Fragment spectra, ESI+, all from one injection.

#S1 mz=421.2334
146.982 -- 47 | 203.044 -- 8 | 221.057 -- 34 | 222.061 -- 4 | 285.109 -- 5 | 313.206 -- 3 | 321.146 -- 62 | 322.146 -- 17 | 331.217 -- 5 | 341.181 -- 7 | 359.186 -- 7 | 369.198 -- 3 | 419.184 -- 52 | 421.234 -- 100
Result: Ion C18H39NaO7P+, likely [M+Na]+ of C18H39O7P; structure open. Observed at 6.7 min.

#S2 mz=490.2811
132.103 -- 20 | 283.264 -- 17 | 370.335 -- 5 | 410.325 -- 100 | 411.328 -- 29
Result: Mass differences fit SO3 to 410.325. Ion C22H45NNaO7S+, likely [M+Na]+ of C22H45NO7S; structure open. Observed at 6.9 min.
Ranked candidates for C22H45NO7S [M+Na]+: CCCCCCCCCCCCCCCC(=O)OCCN(CCO)CCOS(=O)(=O)O (in silico) 0.20; not listed 0.80

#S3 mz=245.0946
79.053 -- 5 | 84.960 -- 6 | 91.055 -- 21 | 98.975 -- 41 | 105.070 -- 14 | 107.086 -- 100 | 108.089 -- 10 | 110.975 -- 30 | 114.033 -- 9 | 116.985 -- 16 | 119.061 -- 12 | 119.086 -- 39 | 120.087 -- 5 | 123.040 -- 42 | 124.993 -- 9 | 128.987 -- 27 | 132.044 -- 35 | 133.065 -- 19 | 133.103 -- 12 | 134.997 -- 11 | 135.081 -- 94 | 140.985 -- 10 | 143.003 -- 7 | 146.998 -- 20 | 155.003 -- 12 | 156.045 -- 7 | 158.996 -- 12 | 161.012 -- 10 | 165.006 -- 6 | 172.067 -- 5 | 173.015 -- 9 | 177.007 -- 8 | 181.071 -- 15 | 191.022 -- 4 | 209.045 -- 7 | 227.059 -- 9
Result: By mass alone: 133.103 C10H13+, 119.086 C9H11+, 107.086 C8H11+, 105.070 C8H9+, 91.055 C7H7+. Observed at 5.7 min.

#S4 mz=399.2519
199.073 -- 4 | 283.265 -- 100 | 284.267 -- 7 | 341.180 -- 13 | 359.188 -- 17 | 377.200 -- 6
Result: Ion formula C18H40O7P+; adduct and structure open. Another ion of the same compound would help confirm this. Much of the strong signal is not assigned to this ion. Observed at 6.7 min.

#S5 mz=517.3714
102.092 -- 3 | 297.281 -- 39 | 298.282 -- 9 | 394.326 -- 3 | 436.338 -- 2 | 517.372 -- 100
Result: Tentative composition C26H54NaO8+. Another ion of the same compound would help confirm this. Observed at 7.2 min.

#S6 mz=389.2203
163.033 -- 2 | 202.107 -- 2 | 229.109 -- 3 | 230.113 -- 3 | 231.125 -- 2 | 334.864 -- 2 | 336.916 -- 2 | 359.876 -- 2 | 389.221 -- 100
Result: Tentative composition C23H30N2NaO2+. A better scan would help confirm this. Observed at 5.4 min.

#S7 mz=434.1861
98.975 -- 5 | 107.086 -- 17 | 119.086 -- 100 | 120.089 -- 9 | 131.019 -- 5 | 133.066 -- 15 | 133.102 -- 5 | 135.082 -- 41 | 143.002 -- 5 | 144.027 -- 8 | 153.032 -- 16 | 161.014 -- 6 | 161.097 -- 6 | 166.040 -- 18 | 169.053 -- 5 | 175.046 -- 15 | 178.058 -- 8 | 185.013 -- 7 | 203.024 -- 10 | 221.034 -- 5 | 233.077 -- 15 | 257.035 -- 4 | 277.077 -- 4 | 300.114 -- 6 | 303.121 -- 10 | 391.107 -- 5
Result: By mass alone: 135.082 C9H11O+, 119.086 C9H11+, 107.086 C8H11+. Observed at 5.7 min.

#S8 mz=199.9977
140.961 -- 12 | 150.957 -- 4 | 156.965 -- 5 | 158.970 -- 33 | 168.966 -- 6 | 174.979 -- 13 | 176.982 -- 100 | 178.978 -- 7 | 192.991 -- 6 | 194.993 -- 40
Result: Reads as inorganic or metal-containing ion. Observed at 5.9 min.

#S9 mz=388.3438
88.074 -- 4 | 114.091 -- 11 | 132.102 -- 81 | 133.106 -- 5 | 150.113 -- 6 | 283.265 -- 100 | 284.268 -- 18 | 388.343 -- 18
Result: Likely 2-[bis(2-hydroxyethyl)amino]ethyl hexadecanoate, CCCCCCCCCCCCCCCC(=O)OCCN(CCO)CCO or a close isomer (C22H45NO4, [M+H]+). Likely class: Fatty Acyls. Observed at 6.7 min.
Ranked candidates for C22H45NO4 [M+H]+: 2-[bis(2-hydroxyethyl)amino]ethyl hexadecanoate, CCCCCCCCCCCCCCCC(=O)OCCN(CCO)CCO 0.71; not listed 0.29

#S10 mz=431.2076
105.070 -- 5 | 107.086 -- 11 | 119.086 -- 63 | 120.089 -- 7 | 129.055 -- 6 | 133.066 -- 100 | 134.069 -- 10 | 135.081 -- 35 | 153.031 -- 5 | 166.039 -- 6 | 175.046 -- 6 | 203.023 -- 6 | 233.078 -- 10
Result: Ion C24H31O7+, likely [M+H]+ of C24H30O7; structure open. Observed at 5.7 min.

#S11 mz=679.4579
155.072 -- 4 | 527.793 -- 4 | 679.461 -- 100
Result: Tentatively PPG (11), CC(O)COC(C)COC(C)COC(C)COC(C)COC(C)COC(C)COC(C)COC(C)COC(C)COC(C)CO (C33H68O12, [M+Na]+). Another ion of the same compound would help confirm this. Observed at 5.9 min.

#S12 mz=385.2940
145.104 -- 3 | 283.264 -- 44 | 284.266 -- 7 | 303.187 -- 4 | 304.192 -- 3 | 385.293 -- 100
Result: Candidate ion formulas, none certain: C22H41O5+, score 0.13. Observed at 7.2 min.

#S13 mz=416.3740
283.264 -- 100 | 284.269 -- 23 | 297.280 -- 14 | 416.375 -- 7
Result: Tentative composition C24H50NO4+. A better scan would help confirm this. Observed at 7.2 min.

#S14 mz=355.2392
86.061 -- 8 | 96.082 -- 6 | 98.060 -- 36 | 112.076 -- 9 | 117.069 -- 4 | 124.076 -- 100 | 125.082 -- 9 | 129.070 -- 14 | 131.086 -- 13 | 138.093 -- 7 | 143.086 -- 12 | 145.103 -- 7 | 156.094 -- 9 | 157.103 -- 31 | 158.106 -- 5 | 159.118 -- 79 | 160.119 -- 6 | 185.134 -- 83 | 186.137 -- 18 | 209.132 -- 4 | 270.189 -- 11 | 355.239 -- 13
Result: Tentative composition C22H31N2O2+. Observed at 5.1 min.

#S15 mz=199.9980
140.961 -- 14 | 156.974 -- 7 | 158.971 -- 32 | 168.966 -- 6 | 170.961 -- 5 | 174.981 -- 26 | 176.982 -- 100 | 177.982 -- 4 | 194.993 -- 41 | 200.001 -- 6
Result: Reads as inorganic or metal-containing ion. Observed at 5.3 min.

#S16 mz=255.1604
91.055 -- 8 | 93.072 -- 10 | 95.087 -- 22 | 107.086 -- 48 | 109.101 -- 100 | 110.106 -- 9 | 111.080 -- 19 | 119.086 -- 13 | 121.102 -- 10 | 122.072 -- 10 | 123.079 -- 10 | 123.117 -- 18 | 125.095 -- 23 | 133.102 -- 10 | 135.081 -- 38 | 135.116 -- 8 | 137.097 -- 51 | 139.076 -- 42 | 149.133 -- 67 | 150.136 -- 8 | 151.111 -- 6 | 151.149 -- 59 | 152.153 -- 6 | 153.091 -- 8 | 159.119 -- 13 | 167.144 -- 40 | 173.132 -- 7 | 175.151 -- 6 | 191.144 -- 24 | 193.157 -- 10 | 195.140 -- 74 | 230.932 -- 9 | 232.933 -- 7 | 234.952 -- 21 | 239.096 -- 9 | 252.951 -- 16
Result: Mass differences fit C2H4O2 to 195.140, CH2O2 + H2O to 191.144, C5H8O4 to 123.117. Ion C14H23O4+, likely [M+H]+ of C14H22O4; structure open. Observed at 5.0 min.

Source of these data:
Sample origin: Mus musculus
Acquired on: impact
Preparation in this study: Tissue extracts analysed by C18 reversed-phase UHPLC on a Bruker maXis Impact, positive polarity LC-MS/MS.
Method: C18 RP-UHPLC positive maXis Impact
Material: cervix
Treatment: Trichomonas colonization
